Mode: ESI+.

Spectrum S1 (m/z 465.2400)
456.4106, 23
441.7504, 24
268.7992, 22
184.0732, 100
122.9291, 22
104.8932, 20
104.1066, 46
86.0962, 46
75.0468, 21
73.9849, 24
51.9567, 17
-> Small ions: 104.1066 C5H14NO+, 86.0962 C5H12N+. Tentative formulas, best first: C24H37N2O5S+, score 0.09. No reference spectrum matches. RT 199 s.

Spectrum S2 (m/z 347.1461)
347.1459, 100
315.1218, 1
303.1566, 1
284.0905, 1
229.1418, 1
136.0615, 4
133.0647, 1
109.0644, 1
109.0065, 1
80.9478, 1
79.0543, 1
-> Best ion formula, uncertain: C17H24NaO6+. Another ion of the same compound would help confirm this. RT 199 s.

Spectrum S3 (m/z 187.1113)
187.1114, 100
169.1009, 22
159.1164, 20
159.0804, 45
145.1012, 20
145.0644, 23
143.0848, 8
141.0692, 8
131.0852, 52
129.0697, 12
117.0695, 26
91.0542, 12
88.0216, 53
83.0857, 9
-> Ion formula C13H15O+; adduct and structure open. (p = 0.99). RT 198 s.
Assigned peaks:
- 83.0857 C6H11+
- 91.0542 C7H7+ (loss of C6H8O)
- 117.0695 C9H9+ (loss of C4H6O)
- 129.0697 C10H9+ (loss of C3H6O)
- 131.0852 C10H11+ (loss of C3H4O)
- 141.0692 C11H9+ (loss of C2H6O)
- 143.0848 C11H11+ (loss of C2H4O)
- 145.0644 C10H9O+ (loss of C3H6)
- 145.1012 C11H13+ (loss of C2H2O)
- 159.0804 C11H11O+ (loss of C2H4)
- 159.1164 C12H15+ (loss of CO)
- 169.1009 C13H13+ (loss of H2O)
- 187.1114 C13H15O+ precursor

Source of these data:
Sample origin: Mus musculus
Mass spectrometer: Q Exactive
Preparation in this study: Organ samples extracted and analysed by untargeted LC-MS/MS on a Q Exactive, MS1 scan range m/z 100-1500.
Sex: female
Title: ABX 3D Mouse Plates 22-28
Repository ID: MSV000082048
